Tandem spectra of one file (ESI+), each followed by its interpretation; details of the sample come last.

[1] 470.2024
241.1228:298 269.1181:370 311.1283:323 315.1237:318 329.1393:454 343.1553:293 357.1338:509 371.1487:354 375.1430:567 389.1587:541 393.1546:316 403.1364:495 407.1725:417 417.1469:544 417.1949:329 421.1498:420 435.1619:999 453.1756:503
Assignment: C22H32NO10+; most likely C22H28O10 as [M+NH4]+. No structure assigned. Retention 5.9 min.

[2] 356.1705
215.1068:357[C14H15O2+] 219.1019:251[C13H15O3+] 233.1175:414[C14H17O3+] 243.1021:335[C15H15O3+] 247.1332:249[C15H19O3+] 261.1124:599[C15H17O4+] 275.1280:505[C16H19O4+] 275.1642:340 279.1228:370[C15H19O5+] 289.1072:370[C16H17O5+] 293.1384:587 303.1228:390 303.1592:410 307.1178:429[C16H19O6+] 321.1333:999 321.1699:579 339.1439:887 339.1806:260
Assignment: C17H26NO7+; most likely C17H22O7 as [M+NH4]+. No structure assigned. Estimated probability 0.97. Retention 5.9 min.

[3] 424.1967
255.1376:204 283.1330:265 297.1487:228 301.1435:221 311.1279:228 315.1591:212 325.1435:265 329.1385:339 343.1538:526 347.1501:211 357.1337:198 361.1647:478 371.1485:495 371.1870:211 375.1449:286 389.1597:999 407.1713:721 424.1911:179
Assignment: C21H30NO8+; most likely C21H26O8 as [M+NH4]+. No structure assigned. Retention 5.9 min.

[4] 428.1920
227.1072:279[C15H15O2+] 273.1127:368 287.1281:389[C17H19O4+] 301.1073:289[C17H17O5+] 305.1389:323[C17H21O5+] 315.1229:511[C18H19O5+] 329.1385:308[C19H21O5+] 333.1336:574[C18H21O6+] 347.1493:601[C19H23O6+] 351.1444:354[C18H23O7+] 361.1285:493[C19H21O7+] 365.1599:460[C19H25O7+] 375.1432:511 375.1818:371 379.1389:500 393.1543:999 393.1938:275 411.1639:410
Assignment: C20H30NO9+; most likely C20H26O9 as [M+NH4]+. No structure assigned. Estimated probability 0.98. Retention 5.9 min.

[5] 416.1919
215.1068:371[C14H15O2+] 243.1017:405 261.1125:500 275.1281:566[C16H19O4+] 289.1074:455[C16H17O5+] 289.1435:385 303.1229:658[C17H19O5+] 307.1180:376[C16H19O6+] 321.1334:775 331.1179:414[C18H19O6+] 335.1494:661[C18H23O6+] 339.1432:466 349.1283:706 353.1597:537[C18H25O7+] 363.1435:556 367.1390:570[C18H23O8+] 381.1543:999 399.1665:396[C19H27O9+]
Assignment: C19H30NO9+; most likely C19H26O9 as [M+NH4]+. No structure assigned. Estimated probability 0.97. Retention 5.9 min.

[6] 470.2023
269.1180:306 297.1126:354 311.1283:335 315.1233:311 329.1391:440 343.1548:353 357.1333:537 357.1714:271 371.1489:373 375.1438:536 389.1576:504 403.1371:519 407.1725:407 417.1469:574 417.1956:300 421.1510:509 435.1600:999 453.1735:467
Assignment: C22H32NO10+; most likely C22H28O10 as [M+NH4]+. No structure assigned. Retention 6.0 min.

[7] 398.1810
257.1175:327[C16H17O3+] 271.1332:238[C17H19O3+] 275.1279:256 285.1126:286[C17H17O4+] 289.1439:283[C17H21O4+] 299.1282:265[C18H19O4+] 303.1231:461[C17H19O5+] 317.1385:540 317.1750:288 321.1337:262[C17H21O6+] 331.1176:306 335.1494:492[C18H23O6+] 345.1330:404 345.1705:397 349.1285:377[C18H21O7+] 363.1436:999 363.1814:439 381.1545:647
Assignment: C19H28NO8+; most likely C19H24O8 as [M+NH4]+. No structure assigned. Estimated probability 0.99. Retention 6.0 min.

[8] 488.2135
109.0652:609[C7H9O+] 167.0705:528[C9H11O3+] 231.1013:504 315.1235:592 329.1392:560[C19H21O5+] 333.1343:521 343.1185:520[C19H19O6+] 347.1498:582[C19H23O6+] 361.1289:741[C19H21O7+] 375.1440:712 393.1572:845[C20H25O8+] 403.1369:514 407.1735:733 421.1489:822 425.1879:505 435.1595:589 439.1649:499 453.1788:999[C22H29O10+]
Assignment: C22H34NO11+; most likely C22H30O11 as [M+NH4]+. No structure assigned. Estimated probability 0.72. Retention 6.0 min.

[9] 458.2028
257.1177:356 285.1126:431 299.1286:387[C18H19O4+] 303.1234:434 313.1073:357[C18H17O5+] 317.1388:490[C18H21O5+] 327.1231:387[C19H19O5+] 331.1181:480[C18H19O6+] 345.1336:723[C19H21O6+] 363.1442:707[C19H23O7+] 373.1285:468[C20H21O7+] 377.1601:629[C20H25O7+] 391.1384:775 395.1725:548[C20H27O8+] 405.1503:699 409.1514:665[C20H25O9+] 423.1638:999 441.1754:405
Assignment: C21H32NO10+; most likely C21H28O10 as [M+NH4]+. No structure assigned. Estimated probability 0.96. Retention 6.0 min.

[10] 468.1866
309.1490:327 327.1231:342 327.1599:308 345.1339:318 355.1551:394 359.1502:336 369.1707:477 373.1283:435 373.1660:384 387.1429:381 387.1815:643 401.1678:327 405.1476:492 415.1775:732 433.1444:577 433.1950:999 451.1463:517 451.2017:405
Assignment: C22H30NO10+; most likely C22H26O10 as [M+NH4]+. No structure assigned. Retention 6.0 min.

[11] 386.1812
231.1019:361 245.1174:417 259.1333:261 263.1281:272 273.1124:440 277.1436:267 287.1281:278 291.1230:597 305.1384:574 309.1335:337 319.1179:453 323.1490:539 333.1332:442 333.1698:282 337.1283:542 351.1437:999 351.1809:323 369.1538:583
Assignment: C18H28NO8+; most likely C18H24O8 as [M+NH4]+. No structure assigned. Retention 6.0 min.

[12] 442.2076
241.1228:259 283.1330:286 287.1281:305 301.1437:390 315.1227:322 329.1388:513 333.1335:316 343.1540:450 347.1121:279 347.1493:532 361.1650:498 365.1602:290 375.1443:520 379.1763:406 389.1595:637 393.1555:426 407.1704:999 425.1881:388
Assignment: C21H32NO9+; most likely C21H28O9 as [M+NH4]+. No structure assigned. Retention 6.0 min.

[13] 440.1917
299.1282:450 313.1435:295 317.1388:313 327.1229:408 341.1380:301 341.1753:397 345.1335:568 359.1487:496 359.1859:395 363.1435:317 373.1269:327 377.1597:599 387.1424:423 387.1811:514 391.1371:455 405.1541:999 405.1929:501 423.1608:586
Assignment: C21H30NO9+; most likely C21H26O9 as [M+NH4]+. No structure assigned. Retention 6.0 min.

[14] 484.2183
109.0653:280[C7H9O+] 227.1073:298[C15H15O2+] 325.1440:368[C20H21O4+] 329.1394:396 343.1547:466[C20H23O5+] 353.1393:308[C21H21O5+] 371.1499:560[C21H23O6+] 375.1422:273 385.1652:333[C22H25O6+] 389.1634:501 399.1434:383 403.1780:528[C22H27O7+] 417.1571:543[C22H25O8+] 421.1918:340 431.1657:625 435.1734:348 449.1830:999[C23H29O9+] 467.1986:398
Assignment: The ion is C23H34NO10+. A better scan would help confirm this. Estimated probability 0.98. Retention 6.0 min.

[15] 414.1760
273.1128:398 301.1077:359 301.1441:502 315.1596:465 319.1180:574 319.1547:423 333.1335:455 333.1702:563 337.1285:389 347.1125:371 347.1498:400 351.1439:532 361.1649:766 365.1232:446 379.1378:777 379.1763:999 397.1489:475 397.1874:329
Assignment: C19H28NO9+; most likely C19H24O9 as [M+NH4]+. No structure assigned. Retention 6.0 min.

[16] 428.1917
227.1071:326[C15H15O2+] 245.1174:309[C15H17O3+] 269.1180:322[C17H17O3+] 273.1129:427 287.1284:467[C17H19O4+] 315.1232:538[C18H19O5+] 329.1389:331[C19H21O5+] 333.1338:610[C18H21O6+] 347.1496:637[C19H23O6+] 351.1446:404[C18H23O7+] 361.1285:576[C19H21O7+] 365.1602:593[C19H25O7+] 375.1433:483 375.1818:427 379.1395:518[C19H23O8+] 393.1544:999 393.1938:316 411.1638:496
Assignment: C20H30NO9+; most likely C20H26O9 as [M+NH4]+. No structure assigned. Estimated probability 0.97. Retention 6.0 min.

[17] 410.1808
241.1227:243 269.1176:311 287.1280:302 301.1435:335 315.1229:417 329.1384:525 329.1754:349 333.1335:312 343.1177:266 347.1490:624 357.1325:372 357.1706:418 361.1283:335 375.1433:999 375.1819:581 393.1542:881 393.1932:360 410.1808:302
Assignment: C20H28NO8+; most likely C20H24O8 as [M+NH4]+. No structure assigned. Retention 6.0 min.

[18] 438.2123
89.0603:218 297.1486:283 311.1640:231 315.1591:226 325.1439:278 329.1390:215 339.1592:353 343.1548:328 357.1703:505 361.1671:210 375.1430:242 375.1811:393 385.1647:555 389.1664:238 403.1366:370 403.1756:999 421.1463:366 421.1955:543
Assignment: C22H32NO8+; most likely C22H28O8 as [M+NH4]+. No structure assigned. Retention 6.1 min.

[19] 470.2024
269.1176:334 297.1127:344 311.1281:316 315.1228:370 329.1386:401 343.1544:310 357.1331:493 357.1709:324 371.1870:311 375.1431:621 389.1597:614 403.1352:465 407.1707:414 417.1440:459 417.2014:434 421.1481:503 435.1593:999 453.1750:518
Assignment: The ion is C22H32NO10+. Retention 6.1 min.

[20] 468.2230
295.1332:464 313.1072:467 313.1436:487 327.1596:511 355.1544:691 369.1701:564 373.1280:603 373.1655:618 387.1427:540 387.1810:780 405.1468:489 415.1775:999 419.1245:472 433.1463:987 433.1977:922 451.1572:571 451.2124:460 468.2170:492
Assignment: The ion is C23H34NO9+. Retention 6.1 min.

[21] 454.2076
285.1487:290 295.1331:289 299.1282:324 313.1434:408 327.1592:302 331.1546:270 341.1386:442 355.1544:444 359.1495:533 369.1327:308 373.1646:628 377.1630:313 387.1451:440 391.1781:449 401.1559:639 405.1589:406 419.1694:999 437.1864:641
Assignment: C22H32NO9+; most likely C22H28O9 as [M+NH4]+. No structure assigned. Retention 6.1 min.

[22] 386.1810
203.1068:267[C13H15O2+] 231.1018:321 245.1173:430[C15H17O3+] 263.1281:269[C15H19O4+] 273.1125:443[C16H17O4+] 277.1436:288[C16H21O4+] 287.1281:278[C17H19O4+] 291.1230:614[C16H19O5+] 305.1384:512 309.1333:279 319.1179:466[C17H19O6+] 323.1492:541[C17H23O6+] 333.1333:450 333.1703:306 337.1284:475[C17H21O7+] 351.1437:999 351.1811:342 369.1535:550
Assignment: C18H28NO8+; most likely C18H24O8 as [M+NH4]+. No structure assigned. Estimated probability 0.99. Retention 6.1 min.

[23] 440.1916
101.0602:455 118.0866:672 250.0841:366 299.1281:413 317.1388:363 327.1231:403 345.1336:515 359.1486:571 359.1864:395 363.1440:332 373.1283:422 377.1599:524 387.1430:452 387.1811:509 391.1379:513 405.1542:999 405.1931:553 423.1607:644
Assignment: The ion is C21H30NO9+. Retention 6.1 min.

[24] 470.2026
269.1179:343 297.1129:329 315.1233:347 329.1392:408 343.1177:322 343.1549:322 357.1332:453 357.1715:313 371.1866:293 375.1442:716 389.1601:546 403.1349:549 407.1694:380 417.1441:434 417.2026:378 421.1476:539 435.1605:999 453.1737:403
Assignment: The ion is C22H32NO10+. Retention 6.2 min.

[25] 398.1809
101.0603:297[C5H9O2+] 118.0866:357 253.0849:333 257.1178:338[C16H17O3+] 275.1283:315[C16H19O4+] 285.1127:301[C17H17O4+] 303.1232:551[C17H19O5+] 317.1387:518[C18H21O5+] 317.1755:354 321.1341:323[C17H21O6+] 331.1182:321[C18H19O6+] 335.1495:558[C18H23O6+] 345.1332:378 345.1706:430 349.1285:443[C18H21O7+] 363.1437:999 363.1817:593 381.1545:736
Assignment: The ion is C19H28NO8+. Estimated probability 1.00. Retention 6.2 min.

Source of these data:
Source given for the study: environmental samples
Acquired on: Q Exactive
Study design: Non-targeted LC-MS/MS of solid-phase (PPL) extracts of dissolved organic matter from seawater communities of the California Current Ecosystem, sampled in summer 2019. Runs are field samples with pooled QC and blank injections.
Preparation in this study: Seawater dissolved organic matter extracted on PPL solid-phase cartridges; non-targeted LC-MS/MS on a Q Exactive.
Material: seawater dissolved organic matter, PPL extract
Extract: PPL solid-phase extraction
Setting: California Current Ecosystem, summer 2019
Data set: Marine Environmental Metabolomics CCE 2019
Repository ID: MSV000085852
